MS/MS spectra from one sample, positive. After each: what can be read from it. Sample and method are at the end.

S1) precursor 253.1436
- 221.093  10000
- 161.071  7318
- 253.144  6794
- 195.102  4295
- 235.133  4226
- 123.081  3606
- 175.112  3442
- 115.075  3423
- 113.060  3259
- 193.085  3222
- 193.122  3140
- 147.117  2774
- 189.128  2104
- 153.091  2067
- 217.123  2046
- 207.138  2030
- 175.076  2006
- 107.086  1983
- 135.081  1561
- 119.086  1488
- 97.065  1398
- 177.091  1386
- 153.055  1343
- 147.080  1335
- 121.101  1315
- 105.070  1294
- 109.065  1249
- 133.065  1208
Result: Ion formula C14H21O4+; adduct and structure open. It comes off at 5.6 min.
Annotated peaks: 97.065 C6H9O+ (loss of C8H12O3) | 105.070 C8H9+ (loss of C6H12O4) | 107.086 C8H11+ (loss of C6H10O4) | 109.065 C7H9O+ (loss of C7H12O3) | 113.060 C6H9O2+ (loss of C8H12O2) | 115.075 C6H11O2+ (loss of C8H10O2) | 119.086 C9H11+ (loss of C5H10O4) | 133.065 C9H9O+ (loss of C5H12O3) | 135.081 C9H11O+ (loss of C5H10O3) | 147.080 C10H11O+ (loss of C4H10O3) | 147.117 C11H15+ (loss of C3H6O4) | 153.055 C8H9O3+ (loss of C6H12O) | 153.091 C9H13O2+ (loss of C5H8O2) | 175.076 C11H11O2+ (loss of C3H10O2) | 175.112 C12H15O+ (loss of C2H6O3) | 177.091 C11H13O2+ (loss of C3H8O2) | 189.128 C13H17O+ (loss of CH2O2 + H2O) | 193.122 C12H17O2+ (loss of C2H4O2) | 195.102 C11H15O3+ (loss of C3H6O) | 207.138 C13H19O2+ (loss of CH2O2) | 217.123 C14H17O2+ (loss of 2 H2O) | 235.133 C14H19O3+ (loss of H2O) | 253.144 C14H21O4+ precursor

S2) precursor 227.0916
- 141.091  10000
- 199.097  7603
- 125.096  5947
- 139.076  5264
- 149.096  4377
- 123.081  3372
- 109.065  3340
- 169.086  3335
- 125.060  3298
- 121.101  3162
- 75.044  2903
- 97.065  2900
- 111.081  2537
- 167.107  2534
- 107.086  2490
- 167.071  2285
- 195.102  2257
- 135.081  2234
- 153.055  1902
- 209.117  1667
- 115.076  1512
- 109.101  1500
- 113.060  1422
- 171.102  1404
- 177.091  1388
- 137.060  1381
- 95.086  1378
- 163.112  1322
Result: Likely formula C11H14O5 ([M+H]+, ion C11H15O5+). It comes off at 6.2 min.
Annotated peaks: 75.044 C3H7O2+ (loss of C8H8O3) | 95.086 C7H11+ (loss of C4H4O5) | 97.065 C6H9O+ (loss of C5H6O4) | 107.086 C8H11+ (loss of C3H4O5) | 109.065 C7H9O+ (loss of C4H6O4) | 109.101 C8H13+ (loss of C3H2O5) | 111.081 C7H11O+ (loss of C4H4O4) | 113.060 C6H9O2+ (loss of C5H6O3) | 115.076 C6H11O2+ (loss of C5H4O3) | 125.060 C7H9O2+ (loss of C4H6O3) | 125.096 C8H13O+ (loss of C3H2O4) | 135.081 C9H11O+ (loss of C2H4O4) | 137.060 C8H9O2+ (loss of C3H6O3) | 139.076 C8H11O2+ (loss of C3H4O3) | 141.091 C8H13O2+ (loss of C3H2O3) | 149.096 C10H13O+ (loss of CH2O4) | 153.055 C8H9O3+ (loss of C3H6O2) | 167.071 C9H11O3+ (loss of C2H4O2) | 169.086 C9H13O3+ (loss of C2H2O2) | 171.102 C9H15O3+ (loss of C2O2) | 199.097 C10H15O4+ (loss of CO)

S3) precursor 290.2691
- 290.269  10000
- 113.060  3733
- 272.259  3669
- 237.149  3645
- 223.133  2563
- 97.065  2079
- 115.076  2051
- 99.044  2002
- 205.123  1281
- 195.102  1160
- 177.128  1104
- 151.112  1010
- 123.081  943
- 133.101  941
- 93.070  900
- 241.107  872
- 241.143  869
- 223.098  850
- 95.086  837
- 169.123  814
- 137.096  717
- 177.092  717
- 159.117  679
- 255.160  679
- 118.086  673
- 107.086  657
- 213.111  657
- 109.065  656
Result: Tentative composition C16H36NO3+. It comes off at 5.6 min.
Annotated peaks: 93.070 C7H9+ (loss of C9H27NO3) | 95.086 C7H11+ (loss of C9H25NO3) | 97.065 C6H9O+ (loss of C10H27NO2) | 99.044 C5H7O2+ (loss of C11H29NO) | 107.086 C8H11+ (loss of C8H25NO3) | 109.065 C7H9O+ (loss of C9H27NO2) | 113.060 C6H9O2+ (loss of C10H27NO) | 115.076 C6H11O2+ (loss of C10H25NO) | 118.086 C5H12NO2+ (loss of C11H24O) | 151.112 C10H15O+ (loss of C6H21NO2) | 272.259 C16H34NO2+ (loss of H2O) | 290.269 C16H36NO3+ precursor

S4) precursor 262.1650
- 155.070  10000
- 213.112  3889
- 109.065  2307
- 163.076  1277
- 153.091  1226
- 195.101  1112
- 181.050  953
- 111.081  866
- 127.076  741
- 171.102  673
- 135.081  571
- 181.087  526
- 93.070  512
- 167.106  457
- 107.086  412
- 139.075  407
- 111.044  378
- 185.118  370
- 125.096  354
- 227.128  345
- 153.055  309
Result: Likely formula C12H20O5 ([M+NH4]+, ion C12H24NO5+). Some main peaks are unassigned, so the spectrum may be mixed. It comes off at 6.5 min.

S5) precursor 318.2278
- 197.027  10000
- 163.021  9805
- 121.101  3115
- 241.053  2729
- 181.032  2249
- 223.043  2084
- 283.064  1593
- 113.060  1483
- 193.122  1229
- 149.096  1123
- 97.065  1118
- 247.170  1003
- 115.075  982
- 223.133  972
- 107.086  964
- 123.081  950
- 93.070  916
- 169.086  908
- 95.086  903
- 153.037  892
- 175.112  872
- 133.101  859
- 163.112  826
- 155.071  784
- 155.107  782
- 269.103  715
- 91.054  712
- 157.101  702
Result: Ion formula C16H32NO5+; adduct and structure open. A better scan would help confirm this. Some main peaks are unassigned, so the spectrum may be mixed. It comes off at 5.7 min.

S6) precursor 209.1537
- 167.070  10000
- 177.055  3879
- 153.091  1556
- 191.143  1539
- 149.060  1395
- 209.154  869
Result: Tentative composition C13H21O2+. Some main peaks are unassigned, so the spectrum may be mixed. It comes off at 5.8 min.

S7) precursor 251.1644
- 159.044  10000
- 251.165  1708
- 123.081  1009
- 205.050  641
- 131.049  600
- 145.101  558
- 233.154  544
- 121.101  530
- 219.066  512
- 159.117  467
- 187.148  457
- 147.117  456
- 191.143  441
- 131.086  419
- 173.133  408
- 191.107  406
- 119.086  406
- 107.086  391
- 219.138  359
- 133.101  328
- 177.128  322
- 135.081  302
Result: Likely formula C15H22O3 ([M+H]+, ion C15H23O3+). Some main peaks are unassigned, so the spectrum may be mixed. It comes off at 7.2 min.

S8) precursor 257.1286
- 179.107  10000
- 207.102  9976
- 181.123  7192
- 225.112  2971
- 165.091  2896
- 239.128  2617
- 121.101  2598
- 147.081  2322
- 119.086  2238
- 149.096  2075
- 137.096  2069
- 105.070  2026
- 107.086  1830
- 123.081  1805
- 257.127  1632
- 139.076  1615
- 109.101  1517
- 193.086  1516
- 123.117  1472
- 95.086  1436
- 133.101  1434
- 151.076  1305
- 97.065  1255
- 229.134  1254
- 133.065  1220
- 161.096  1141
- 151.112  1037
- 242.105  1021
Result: Ion formula C15H17N2O2+; adduct and structure open. A better scan would help confirm this. It comes off at 7.2 min.
Annotated peaks: 95.086 C7H11+ (loss of C8H6N2O2) | 97.065 C6H9O+ (loss of C9H8N2O) | 105.070 C8H9+ (loss of C7H8N2O2) | 107.086 C8H11+ (loss of C7H6N2O2) | 109.101 C8H13+ (loss of C7H4N2O2) | 119.086 C9H11+ (loss of C6H6N2O2) | 133.065 C9H9O+ (loss of C6H8N2O) | 139.076 C8H11O2+ (loss of C7H6N2) | 147.081 C10H11O+ (loss of C5H6N2O) | 149.096 C10H13O+ (loss of C5H4N2O) | 151.076 C9H11O2+ (loss of C6H6N2) | 161.096 C11H13O+ (loss of C4H4N2O) | 165.091 C10H13O2+ (loss of C5H4N2) | 179.107 C11H15O2+ (loss of C4H2N2) | 229.134 C14H17N2O+ (loss of CO) | 242.105 C14H14N2O2+• | 257.127 C15H17N2O2+ precursor

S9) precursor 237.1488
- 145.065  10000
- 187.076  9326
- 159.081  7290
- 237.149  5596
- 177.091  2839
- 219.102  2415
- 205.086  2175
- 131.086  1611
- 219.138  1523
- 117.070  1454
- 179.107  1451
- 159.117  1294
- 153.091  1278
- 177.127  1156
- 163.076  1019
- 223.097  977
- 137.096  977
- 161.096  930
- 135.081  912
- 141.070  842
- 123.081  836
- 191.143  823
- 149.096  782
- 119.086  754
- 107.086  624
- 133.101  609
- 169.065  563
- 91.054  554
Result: Ion formula C14H21O3+; adduct and structure open. It comes off at 6.4 min.

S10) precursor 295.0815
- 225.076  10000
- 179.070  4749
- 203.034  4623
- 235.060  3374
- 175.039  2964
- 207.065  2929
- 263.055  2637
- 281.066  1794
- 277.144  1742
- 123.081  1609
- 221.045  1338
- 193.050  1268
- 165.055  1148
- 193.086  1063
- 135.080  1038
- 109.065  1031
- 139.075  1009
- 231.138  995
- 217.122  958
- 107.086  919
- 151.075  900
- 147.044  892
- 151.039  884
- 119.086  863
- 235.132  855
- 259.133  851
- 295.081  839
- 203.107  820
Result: Likely formula C14H14O7 ([M+H]+, ion C14H15O7+). It comes off at 5.6 min.
Annotated peaks: 107.086 C8H11+ (loss of C6H4O7) | 109.065 C7H9O+ (loss of C7H6O6) | 119.086 C9H11+ (loss of C5H4O7) | 135.080 C9H11O+ (loss of C5H4O6) | 139.075 C8H11O2+ (loss of C6H4O5) | 147.044 C9H7O2+ (loss of C5H8O5) | 151.039 C8H7O3+ (loss of C6H8O4) | 151.075 C9H11O2+ (loss of C5H4O5) | 165.055 C9H9O3+ (loss of C5H6O4) | 175.039 C10H7O3+ (loss of C4H8O4) | 179.070 C10H11O3+ (loss of C4H4O4) | 193.050 C10H9O4+ (loss of C4H6O3) | 193.086 C11H13O3+ (loss of C3H2O4) | 203.034 C11H7O4+ (loss of C3H8O3) | 207.065 C11H11O4+ (loss of C3H4O3) | 221.045 C11H9O5+ (loss of C3H6O2) | 225.076 C11H13O5+ (loss of C3H2O2) | 235.060 C12H11O5+ (loss of C2H4O2) | 263.055 C13H11O6+ (loss of CH4O) | 281.066 C13H13O7+ (loss of CH2) | 295.081 C14H15O7+ precursor

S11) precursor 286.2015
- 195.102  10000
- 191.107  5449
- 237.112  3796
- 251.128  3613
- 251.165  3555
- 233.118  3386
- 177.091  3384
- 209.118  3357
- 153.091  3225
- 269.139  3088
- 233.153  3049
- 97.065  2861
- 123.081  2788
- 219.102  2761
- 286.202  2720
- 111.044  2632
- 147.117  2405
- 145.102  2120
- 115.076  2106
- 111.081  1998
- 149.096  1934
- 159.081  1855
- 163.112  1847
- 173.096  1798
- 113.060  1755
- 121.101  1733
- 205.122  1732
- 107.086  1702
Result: Likely formula C15H24O4 ([M+NH4]+, ion C15H28NO4+). It comes off at 6.4 min.
Annotated peaks: 97.065 C6H9O+ (loss of C9H19NO3) | 107.086 C8H11+ (loss of C7H17NO4) | 111.044 C6H7O2+ (loss of C9H21NO2) | 111.081 C7H11O+ (loss of C8H17NO3) | 113.060 C6H9O2+ (loss of C9H19NO2) | 115.076 C6H11O2+ (loss of C9H17NO2) | 145.102 C11H13+ (loss of C4H15NO4) | 147.117 C11H15+ (loss of C4H13NO4) | 149.096 C10H13O+ (loss of C5H15NO3) | 153.091 C9H13O2+ (loss of C6H15NO2) | 173.096 C12H13O+ (loss of C3H15NO3) | 191.107 C12H15O2+ (loss of C3H13NO2) | 205.122 C13H17O2+ (loss of C2H11NO2) | 209.118 C12H17O3+ (loss of C3H11NO) | 233.153 C15H21O2+ (loss of 2 H2O + NH3) | 251.165 C15H23O3+ (loss of H2O + NH3) | 286.202 C15H28NO4+ precursor

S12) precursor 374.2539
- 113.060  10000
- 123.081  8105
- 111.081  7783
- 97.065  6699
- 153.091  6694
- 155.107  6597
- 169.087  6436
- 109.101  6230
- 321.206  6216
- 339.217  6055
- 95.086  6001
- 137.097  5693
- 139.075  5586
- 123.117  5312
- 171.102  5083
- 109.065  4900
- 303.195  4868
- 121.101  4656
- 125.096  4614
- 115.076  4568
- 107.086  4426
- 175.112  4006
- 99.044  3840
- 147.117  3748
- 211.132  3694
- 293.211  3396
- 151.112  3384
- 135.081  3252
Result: Likely formula C19H32O6 ([M+NH4]+, ion C19H36NO6+). It comes off at 6.8 min.
Annotated peaks: 95.086 C7H11+ | 97.065 C6H9O+ | 99.044 C5H7O2+ | 107.086 C8H11+ | 109.065 C7H9O+ | 109.101 C8H13+ | 111.081 C7H11O+ | 113.060 C6H9O2+ | 115.076 C6H11O2+ | 123.117 C9H15+ | 125.096 C8H13O+ | 135.081 C9H11O+ | 139.075 C8H11O2+ | 147.117 C11H15+ | 151.112 C10H15O+ | 153.091 C9H13O2+ | 155.107 C9H15O2+ | 169.087 C9H13O3+ | 171.102 C9H15O3+ | 175.112 C12H15O+ (loss of C7H21NO5) | 293.211 C18H29O3+ (loss of CH7NO3) | 303.195 C19H27O3+ (loss of H9NO3) | 321.206 C19H29O4+ (loss of 2 H2O + NH3) | 339.217 C19H31O5+ (loss of H2O + NH3)

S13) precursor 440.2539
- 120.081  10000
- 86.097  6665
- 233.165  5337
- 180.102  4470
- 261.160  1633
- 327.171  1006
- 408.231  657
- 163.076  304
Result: [M+H]+ of C25H33N3O4; a weak lead is COC(=O)C(Cc1ccccc1)NC(=O)C(CC(C)C)NC(=O)C(N)Cc1ccccc1 or something close to it. It comes off at 6.4 min.
Ranked candidates for C25H33N3O4 [M+H]+: COC(=O)C(Cc1ccccc1)NC(=O)C(CC(C)C)NC(=O)C(N)Cc1ccccc1: 24% | COC(=O)C(Cc1ccccc1)NC(=O)C(Cc1ccccc1)NC(=O)C(N)CC(C)C (in silico): 6% | other: 70%
Annotated peaks: 86.097 C5H12N+ | 120.081 C8H10N+ | 180.102 C10H14NO2+ | 233.165 C14H21N2O+ | 261.160 C15H21N2O2+ (loss of C10H13NO2) | 327.171 C19H23N2O3+ (loss of C6H11NO)

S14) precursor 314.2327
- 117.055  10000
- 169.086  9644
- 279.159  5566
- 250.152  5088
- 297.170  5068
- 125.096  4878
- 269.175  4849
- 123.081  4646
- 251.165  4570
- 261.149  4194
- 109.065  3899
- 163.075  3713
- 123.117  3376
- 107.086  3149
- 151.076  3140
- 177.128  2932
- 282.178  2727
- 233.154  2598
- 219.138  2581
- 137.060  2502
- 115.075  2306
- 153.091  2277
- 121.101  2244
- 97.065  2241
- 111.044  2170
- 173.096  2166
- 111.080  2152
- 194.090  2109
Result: Tentative composition C17H32NO4+. It comes off at 7.1 min.
Annotated peaks: 97.065 C6H9O+ | 107.086 C8H11+ | 109.065 C7H9O+ | 111.044 C6H7O2+ | 111.080 C7H11O+ | 115.075 C6H11O2+ (loss of C11H21NO2) | 117.055 C5H9O3+ (loss of C12H23NO) | 123.117 C9H15+ (loss of C8H17NO4) | 125.096 C8H13O+ (loss of C9H19NO3) | 137.060 C8H9O2+ (loss of C9H23NO2) | 151.076 C9H11O2+ (loss of C8H21NO2) | 153.091 C9H13O2+ (loss of C8H19NO2) | 163.075 C10H11O2+ (loss of C7H21NO2) | 169.086 C9H13O3+ (loss of C8H19NO) | 219.138 C14H19O2+ (loss of C3H13NO2) | 233.154 C15H21O2+ (loss of C2H11NO2) | 251.165 C15H23O3+ (loss of C2H9NO) | 269.175 C15H25O4+ (loss of C2H7N)

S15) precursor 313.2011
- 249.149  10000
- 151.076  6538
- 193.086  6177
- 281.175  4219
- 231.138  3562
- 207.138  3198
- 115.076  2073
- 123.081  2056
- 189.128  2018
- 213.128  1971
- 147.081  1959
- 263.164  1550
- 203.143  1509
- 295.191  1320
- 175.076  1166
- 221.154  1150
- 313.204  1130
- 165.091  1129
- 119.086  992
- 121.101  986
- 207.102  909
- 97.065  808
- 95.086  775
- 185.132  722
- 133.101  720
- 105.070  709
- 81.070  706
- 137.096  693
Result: Likely formula C17H28O5 ([M+H]+, ion C17H29O5+). It comes off at 6.9 min.
Ranked candidates for C17H28O5 [M+H]+: Arteether, CCOC1OC2OC3(C)CCC4C(C)CCC(C1C)C24OO3: 11% | methyl 9-(2-methoxy-3,4-dimethyl-5-oxofuran-2-yl)nonanoate, COC(=O)CCCCCCCCC1(OC)OC(=O)C(C)=C1C: 10% | other: 79%
Annotated peaks: 81.070 C6H9+ | 95.086 C7H11+ | 97.065 C6H9O+ | 105.070 C8H9+ | 115.076 C6H11O2+ (loss of C11H18O3) | 119.086 C9H11+ (loss of C8H18O5) | 147.081 C10H11O+ (loss of C7H18O4) | 151.076 C9H11O2+ (loss of C8H18O3) | 165.091 C10H13O2+ (loss of C7H16O3) | 185.132 C14H17+ (loss of C3H12O5) | 203.143 C14H19O+ (loss of C3H10O4) | 207.138 C13H19O2+ (loss of C4H10O3) | 213.128 C15H17O+ (loss of C2H12O4) | 221.154 C14H21O2+ (loss of C3H8O3) | 231.138 C15H19O2+ (loss of C2H10O3) | 249.149 C15H21O3+ (loss of C2H8O2) | 263.164 C16H23O3+ (loss of CH6O2) | 281.175 C16H25O4+ (loss of CH4O) | 295.191 C17H27O4+ (loss of H2O) | 313.204 C17H29O5+ precursor

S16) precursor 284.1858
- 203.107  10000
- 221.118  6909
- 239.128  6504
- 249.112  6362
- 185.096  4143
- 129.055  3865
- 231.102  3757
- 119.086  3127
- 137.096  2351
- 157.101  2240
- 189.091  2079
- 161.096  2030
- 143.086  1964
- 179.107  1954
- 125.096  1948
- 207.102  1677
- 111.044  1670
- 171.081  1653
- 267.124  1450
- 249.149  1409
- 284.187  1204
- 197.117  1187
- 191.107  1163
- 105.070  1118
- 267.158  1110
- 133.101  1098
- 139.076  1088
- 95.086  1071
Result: Likely formula C15H22O4 ([M+NH4]+, ion C15H26NO4+). It comes off at 6.1 min.
Annotated peaks: 95.086 C7H11+ (loss of C8H15NO4) | 105.070 C8H9+ (loss of C7H17NO4) | 111.044 C6H7O2+ (loss of C9H19NO2) | 119.086 C9H11+ (loss of C6H15NO4) | 125.096 C8H13O+ (loss of C7H13NO3) | 129.055 C6H9O3+ (loss of C9H17NO) | 139.076 C8H11O2+ (loss of C7H15NO2) | 143.086 C11H11+ (loss of C4H15NO4) | 157.101 C12H13+ (loss of C3H13NO4) | 171.081 C12H11O+ (loss of C3H15NO3) | 179.107 C11H15O2+ (loss of C4H11NO2) | 185.096 C13H13O+ (loss of C2H13NO3) | 189.091 C12H13O2+ (loss of C3H13NO2) | 191.107 C12H15O2+ (loss of C3H11NO2) | 197.117 C11H17O3+ (loss of C4H9NO) | 203.107 C13H15O2+ (loss of C2H11NO2) | 207.102 C12H15O3+ (loss of C3H11NO) | 221.118 C13H17O3+ (loss of C2H9NO) | 239.128 C13H19O4+ (loss of C2H7N) | 249.149 C15H21O3+ (loss of H2O + NH3) | 284.187 C15H26NO4+ precursor

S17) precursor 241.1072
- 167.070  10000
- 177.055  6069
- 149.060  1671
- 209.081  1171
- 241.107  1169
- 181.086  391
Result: Likely formula C12H16O5 ([M+H]+, ion C12H17O5+). It comes off at 5.7 min.
Annotated peaks: 149.060 C9H9O2+ (loss of C3H8O3) | 167.070 C9H11O3+ (loss of C3H6O2) | 177.055 C10H9O3+ (loss of C2H8O2) | 209.081 C11H13O4+ (loss of CH4O) | 241.107 C12H17O5+ precursor

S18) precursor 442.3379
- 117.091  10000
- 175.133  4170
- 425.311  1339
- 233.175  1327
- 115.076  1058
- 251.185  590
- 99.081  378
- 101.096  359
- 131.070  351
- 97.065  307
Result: [M+NH4]+ of C21H44O8, probably PPG (7), CC(O)COC(C)COC(C)COC(C)COC(C)COC(C)COC(C)CO. Likely class: Organooxygen compounds. It comes off at 6.9 min.
Ranked candidates for C21H44O8 [M+NH4]+: PPG (7), CC(O)COC(C)COC(C)COC(C)COC(C)COC(C)COC(C)CO: 75% | CC(O)COCC(C)OCC(C)OCC(C)OCC(C)OCC(C)OCC(C)O: 4% | other: 21%
Annotated peaks: 115.076 C6H11O2+ | 117.091 C6H13O2+ | 175.133 C9H19O3+ | 233.175 C12H25O4+ | 251.185 C12H27O5+ (loss of C9H21NO3) | 425.311 C21H45O8+ (loss of NH3)

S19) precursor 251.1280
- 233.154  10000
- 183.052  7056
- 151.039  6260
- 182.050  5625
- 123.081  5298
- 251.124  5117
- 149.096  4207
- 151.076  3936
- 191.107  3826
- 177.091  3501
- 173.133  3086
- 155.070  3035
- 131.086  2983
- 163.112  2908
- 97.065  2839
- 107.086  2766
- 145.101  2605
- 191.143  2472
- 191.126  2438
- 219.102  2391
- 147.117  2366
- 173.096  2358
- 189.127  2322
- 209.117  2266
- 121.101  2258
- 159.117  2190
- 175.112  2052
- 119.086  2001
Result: Neutral losses: CH4O to 219.102, C2H2O to 209.117, C2H4O2 to 191.107, C5H8O4 to 119.086. Small ions: 173.133 C13H17+, 163.112 C11H15O+, 159.117 C12H15+, 155.070 C8H11O3+, 151.076 C9H11O2+, 149.096 C10H13O+, 147.117 C11H15+, 145.101 C11H13+, 131.086 C10H11+, 119.086 C9H11+, 107.086 C8H11+, 97.065 C6H9O+. It comes off at 6.9 min.

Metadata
Sample origin: Pseudo-nitzschia cuspidata
Mass spectrometer: Q Exactive
Method: Q Exactive
Treatment: jasmonic acid
Title: 220420 PcuspJA EnvMetabOrbi
